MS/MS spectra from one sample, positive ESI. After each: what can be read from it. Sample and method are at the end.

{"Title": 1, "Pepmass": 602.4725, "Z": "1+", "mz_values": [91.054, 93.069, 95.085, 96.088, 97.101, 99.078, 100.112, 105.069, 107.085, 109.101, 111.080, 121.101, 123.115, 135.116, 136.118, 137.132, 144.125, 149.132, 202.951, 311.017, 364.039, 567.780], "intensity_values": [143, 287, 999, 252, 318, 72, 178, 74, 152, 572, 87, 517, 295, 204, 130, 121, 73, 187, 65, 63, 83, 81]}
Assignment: Formula candidates: C37H64NO5+, score 0.84. Assuming C37H64NO5+: fragment formulas: 149.132 C11H17+, 137.132 C10H17+, 135.116 C10H15+, 123.115 C9H15+, 121.101 C9H13+, 111.080 C7H11O+, 109.101 C8H13+, 107.085 C8H11+, 105.069 C8H9+, 97.101 C7H13+, 95.085 C7H11+, 93.069 C7H9+, 91.054 C7H7+. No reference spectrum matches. tR 73.5 min.

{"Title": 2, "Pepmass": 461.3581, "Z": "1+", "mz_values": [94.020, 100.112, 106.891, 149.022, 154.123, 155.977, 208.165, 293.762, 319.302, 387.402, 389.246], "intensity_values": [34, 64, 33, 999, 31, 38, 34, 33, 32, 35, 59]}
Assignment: Ion formula probably C29H49O4+. This scan alone may not settle the call. tR 73.6 min.
Fragment ions: m/z 149.022 C8H5O3+
Ranked candidates for C29H48O4 [M+H]+: 1-O-decyl 2-O-undecyl benzene-1,2-dicarboxylate, CCCCCCCCCCCOC(=O)c1ccccc1C(=O)OCCCCCCCCCC: 14% | 1-O-decyl 2-O-(9-methyldecyl) benzene-1,2-dicarboxylate, CCCCCCCCCCOC(=O)c1ccccc1C(=O)OCCCCCCCCC(C)C: 6% | 2-O-(8-methylnonyl) 1-O-undecyl benzene-1,2-dicarboxylate, CCCCCCCCCCCOC(=O)c1ccccc1C(=O)OCCCCCCCC(C)C: 4% | none of these: 76%

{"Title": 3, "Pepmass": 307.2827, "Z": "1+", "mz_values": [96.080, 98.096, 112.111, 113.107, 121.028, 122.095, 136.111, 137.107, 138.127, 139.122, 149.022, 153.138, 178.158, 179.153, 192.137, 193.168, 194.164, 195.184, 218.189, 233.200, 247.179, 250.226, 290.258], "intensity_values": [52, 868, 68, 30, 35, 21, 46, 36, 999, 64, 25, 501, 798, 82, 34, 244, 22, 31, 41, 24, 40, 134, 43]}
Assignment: [M+H]+ of C18H34N4; a weak lead is CCC1CC(=NN=C2CC(C)(C)NC(C)(C)C2)CC(C)(C)N1 or something close to it. tR 74.0 min.
Fragment ions: m/z 96.080 C6H10N+ | m/z 98.096 C6H12N+ | m/z 112.111 C7H14N+ (C11H21N3 lost) | m/z 136.111 C9H14N+ (C9H21N3 lost) | m/z 138.127 C9H16N+ (C9H19N3 lost) | m/z 139.122 C8H15N2+ (C10H20N2 lost) | m/z 153.138 C9H17N2+ (C9H18N2 lost) | m/z 178.158 C12H20N+ (C6H15N3 lost) | m/z 179.153 C11H19N2+ (C7H16N2 lost) | m/z 193.168 C12H21N2+ (C6H14N2 lost) | m/z 218.189 C15H24N+ (C3H11N3 lost) | m/z 250.226 C15H28N3+ (C3H7N lost) | m/z 290.258 C18H32N3+ (NH3 lost)
Ranked candidates for C18H34N4 [M+H]+: CC1(C)CC(=NN=C2CC(C)(C)NC(C)(C)C2)CC(C)(C)N1: 22% | CCC1CC(=NN=C2CC(C)(C)NC(C)(C)C2)CC(C)(C)N1: 9% | none of these: 69%

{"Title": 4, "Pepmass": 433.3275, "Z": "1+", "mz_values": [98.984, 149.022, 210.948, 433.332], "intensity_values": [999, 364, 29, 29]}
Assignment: Ion formula probably C27H45O4+. Some main peaks are unassigned, so the spectrum may be mixed. tR 74.0 min.

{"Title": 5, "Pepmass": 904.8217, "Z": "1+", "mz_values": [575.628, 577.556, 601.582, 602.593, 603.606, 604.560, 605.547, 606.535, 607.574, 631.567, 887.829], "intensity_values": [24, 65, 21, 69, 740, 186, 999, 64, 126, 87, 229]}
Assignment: C57H110NO6+; most likely C57H106O6 as [M+NH4]+. No structure assigned. tR 74.3 min.

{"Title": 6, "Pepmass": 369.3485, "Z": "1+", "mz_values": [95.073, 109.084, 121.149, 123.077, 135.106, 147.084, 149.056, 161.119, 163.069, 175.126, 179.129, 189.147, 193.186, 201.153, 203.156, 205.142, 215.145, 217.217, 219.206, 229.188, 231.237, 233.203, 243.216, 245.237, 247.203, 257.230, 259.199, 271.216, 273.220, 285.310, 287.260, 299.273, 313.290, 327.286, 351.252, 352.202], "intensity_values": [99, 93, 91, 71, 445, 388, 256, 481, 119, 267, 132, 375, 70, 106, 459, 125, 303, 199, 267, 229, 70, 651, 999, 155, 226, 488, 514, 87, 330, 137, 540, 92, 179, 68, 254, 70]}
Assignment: The ion is C27H45+. This scan alone may not settle the call. Some main peaks are unassigned, so the spectrum may be mixed. tR 74.3 min.

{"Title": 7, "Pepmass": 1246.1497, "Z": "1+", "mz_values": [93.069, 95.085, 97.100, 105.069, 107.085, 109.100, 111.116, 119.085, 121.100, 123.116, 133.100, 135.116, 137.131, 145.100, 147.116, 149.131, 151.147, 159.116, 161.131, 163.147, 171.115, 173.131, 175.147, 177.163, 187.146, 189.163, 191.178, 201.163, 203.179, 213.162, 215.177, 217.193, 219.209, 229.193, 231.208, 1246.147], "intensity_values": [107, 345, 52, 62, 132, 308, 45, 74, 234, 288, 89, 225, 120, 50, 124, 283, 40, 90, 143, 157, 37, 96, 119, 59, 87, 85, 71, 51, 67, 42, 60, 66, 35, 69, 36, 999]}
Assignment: C90H149O+; most likely C90H148O as [M+H]+. No structure assigned. tR 74.3 min.
Fragment ions: m/z 93.069 C7H9+ | m/z 95.085 C7H11+ | m/z 97.100 C7H13+ | m/z 105.069 C8H9+ | m/z 107.085 C8H11+ | m/z 109.100 C8H13+ | m/z 111.116 C8H15+ | m/z 119.085 C9H11+ | m/z 121.100 C9H13+ | m/z 123.116 C9H15+ | m/z 133.100 C10H13+ | m/z 135.116 C10H15+ | m/z 137.131 C10H17+ | m/z 145.100 C11H13+ | m/z 147.116 C11H15+ | m/z 149.131 C11H17+ | m/z 151.147 C11H19+ | m/z 159.116 C12H15+ | m/z 161.131 C12H17+ | m/z 163.147 C12H19+ | m/z 171.115 C13H15+ | m/z 173.131 C13H17+ | m/z 175.147 C13H19+ | m/z 177.163 C13H21+ | m/z 187.146 C14H19+ | m/z 189.163 C14H21+ | m/z 191.178 C14H23+ | m/z 201.163 C15H21+ | m/z 203.179 C15H23+ | m/z 213.162 C16H21+ | m/z 217.193 C16H25+ | m/z 219.209 C16H27+ | m/z 229.193 C17H25+ | m/z 1246.147 C90H149O+ precursor
Ranked candidates for C90H148O [M+H]+: Dolichol-18, CC(C)=CCCC(C)=CCCC(C)=CCCC(C)=CCCC(C)=CCCC(C)=CCCC(C)=CCCC(C)=CCCC(C)=CCCC(C)=CCCC(C)=CCCC(C)=CCCC(C)=CCCC(C)=CCCC(C)=CCCC(C)=CCCC(C)=CCCC(C)CCO: 47% | none of these: 53%

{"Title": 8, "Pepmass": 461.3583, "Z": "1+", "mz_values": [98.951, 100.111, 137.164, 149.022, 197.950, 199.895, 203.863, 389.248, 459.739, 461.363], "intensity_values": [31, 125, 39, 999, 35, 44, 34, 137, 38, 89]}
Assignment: C29H49O4+; most likely C29H48O4 as [M+H]+. No structure assigned. tR 74.6 min.
Fragment ions: m/z 149.022 C8H5O3+ | m/z 461.363 C29H49O4+ precursor
Ranked candidates for C29H48O4 [M+H]+: 1-O-decyl 2-O-undecyl benzene-1,2-dicarboxylate, CCCCCCCCCCCOC(=O)c1ccccc1C(=O)OCCCCCCCCCC: 20% | 2-henicosoxycarbonylbenzoic acid, CCCCCCCCCCCCCCCCCCCCCOC(=O)c1ccccc1C(=O)O: 7% | none of these: 73%

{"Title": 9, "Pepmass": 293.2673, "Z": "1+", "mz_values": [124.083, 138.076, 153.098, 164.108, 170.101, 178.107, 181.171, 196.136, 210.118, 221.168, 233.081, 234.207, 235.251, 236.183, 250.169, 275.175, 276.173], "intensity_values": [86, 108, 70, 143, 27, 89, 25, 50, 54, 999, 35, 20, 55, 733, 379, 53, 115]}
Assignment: The ion is C17H33N4+. This scan alone may not settle the call. Some main peaks are unassigned, so the spectrum may be mixed. tR 74.8 min.

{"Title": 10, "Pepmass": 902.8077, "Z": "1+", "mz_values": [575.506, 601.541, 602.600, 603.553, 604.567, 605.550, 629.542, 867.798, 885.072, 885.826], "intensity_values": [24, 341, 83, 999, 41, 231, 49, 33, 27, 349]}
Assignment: Ion formula probably C57H108NO6+. tR 74.9 min.
Fragment ions: m/z 601.541 C39H71NO3+• | m/z 603.553 C36H75O6+

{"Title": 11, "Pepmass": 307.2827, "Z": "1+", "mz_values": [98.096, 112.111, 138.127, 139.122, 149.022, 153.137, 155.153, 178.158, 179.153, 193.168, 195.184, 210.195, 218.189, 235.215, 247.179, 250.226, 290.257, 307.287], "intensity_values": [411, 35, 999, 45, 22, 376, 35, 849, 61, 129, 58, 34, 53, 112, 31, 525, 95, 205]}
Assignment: [M+H]+ of C18H34N4; a weak lead is CCC1CC(=NN=C2CC(C)(C)NC(C)(C)C2)CC(C)(C)N1 or something close to it. tR 75.0 min.
Fragment ions: m/z 98.096 C6H12N+ | m/z 138.127 C9H16N+ (C9H19N3 lost) | m/z 139.122 C8H15N2+ (C10H20N2 lost) | m/z 153.137 C9H17N2+ (C9H18N2 lost) | m/z 178.158 C12H20N+ (C6H15N3 lost) | m/z 179.153 C11H19N2+ (C7H16N2 lost) | m/z 193.168 C12H21N2+ (C6H14N2 lost) | m/z 195.184 C12H23N2+ (C6H12N2 lost) | m/z 218.189 C15H24N+ (C3H11N3 lost) | m/z 235.215 C15H27N2+ (C3H8N2 lost) | m/z 250.226 C15H28N3+ (C3H7N lost) | m/z 290.257 C18H32N3+ (NH3 lost) | m/z 307.287 C18H35N4+ precursor
Ranked candidates for C18H34N4 [M+H]+: CC1(C)CC(=NN=C2CC(C)(C)NC(C)(C)C2)CC(C)(C)N1: 22% | CCC1CC(=NN=C2CC(C)(C)NC(C)(C)C2)CC(C)(C)N1: 9% | none of these: 69%

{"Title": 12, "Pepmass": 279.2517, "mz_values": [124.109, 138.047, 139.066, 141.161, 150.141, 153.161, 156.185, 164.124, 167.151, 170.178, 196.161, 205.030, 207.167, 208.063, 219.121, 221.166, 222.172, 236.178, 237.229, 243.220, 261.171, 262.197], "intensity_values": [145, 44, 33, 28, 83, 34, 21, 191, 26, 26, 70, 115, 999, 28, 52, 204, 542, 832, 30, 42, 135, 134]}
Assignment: Ion formula probably C16H31N4+. This scan alone may not settle the call. Some main peaks are unassigned, so the spectrum may be mixed. tR 75.2 min.

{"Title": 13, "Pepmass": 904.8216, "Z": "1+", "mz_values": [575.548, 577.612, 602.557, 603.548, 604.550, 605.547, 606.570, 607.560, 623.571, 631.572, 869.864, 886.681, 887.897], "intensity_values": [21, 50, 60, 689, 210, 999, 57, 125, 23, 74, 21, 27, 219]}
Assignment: Ion formula probably C57H110NO6+. tR 75.3 min.
Fragment ions: m/z 605.547 C39H73O4+ | m/z 607.560 C39H75O4+

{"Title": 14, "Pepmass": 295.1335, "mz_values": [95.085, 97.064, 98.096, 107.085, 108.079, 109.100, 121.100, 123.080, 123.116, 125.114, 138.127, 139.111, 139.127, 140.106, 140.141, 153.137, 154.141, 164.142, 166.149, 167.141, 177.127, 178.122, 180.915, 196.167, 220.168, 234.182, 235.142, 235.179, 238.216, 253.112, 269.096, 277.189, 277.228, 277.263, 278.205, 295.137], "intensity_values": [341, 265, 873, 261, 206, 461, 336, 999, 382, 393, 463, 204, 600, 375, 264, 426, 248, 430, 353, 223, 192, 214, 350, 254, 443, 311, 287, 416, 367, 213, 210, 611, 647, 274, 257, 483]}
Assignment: By mass alone: 139.111 C9H15O+, 123.116 C9H15+, 123.080 C8H11O+, 121.100 C9H13+, 109.100 C8H13+, 107.085 C8H11+, 98.096 C6H12N+, 97.064 C6H9O+, 95.085 C7H11+. No confident formula. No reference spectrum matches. tR 75.3 min.

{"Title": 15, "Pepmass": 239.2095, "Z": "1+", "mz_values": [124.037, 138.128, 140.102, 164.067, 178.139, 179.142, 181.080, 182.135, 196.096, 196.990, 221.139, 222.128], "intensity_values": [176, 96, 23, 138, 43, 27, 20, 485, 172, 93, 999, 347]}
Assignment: The ion is C14H27N2O+. This scan alone may not settle the call. Some main peaks are unassigned, so the spectrum may be mixed. tR 75.5 min.

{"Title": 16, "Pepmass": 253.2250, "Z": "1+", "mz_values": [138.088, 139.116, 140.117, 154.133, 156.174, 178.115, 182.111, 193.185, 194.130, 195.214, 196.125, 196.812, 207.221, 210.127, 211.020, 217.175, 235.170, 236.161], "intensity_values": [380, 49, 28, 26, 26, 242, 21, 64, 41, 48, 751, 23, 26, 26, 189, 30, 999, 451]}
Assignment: The ion is C15H29N2O+. This scan alone may not settle the call. Some main peaks are unassigned, so the spectrum may be mixed. tR 75.5 min.

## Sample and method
Organism or sample type: Mus musculus
Preparation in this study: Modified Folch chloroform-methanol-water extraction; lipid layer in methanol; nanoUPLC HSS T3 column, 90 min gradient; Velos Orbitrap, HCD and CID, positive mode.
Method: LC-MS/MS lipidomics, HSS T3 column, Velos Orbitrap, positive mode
Material: lung
Strain: C57BL/6J
Data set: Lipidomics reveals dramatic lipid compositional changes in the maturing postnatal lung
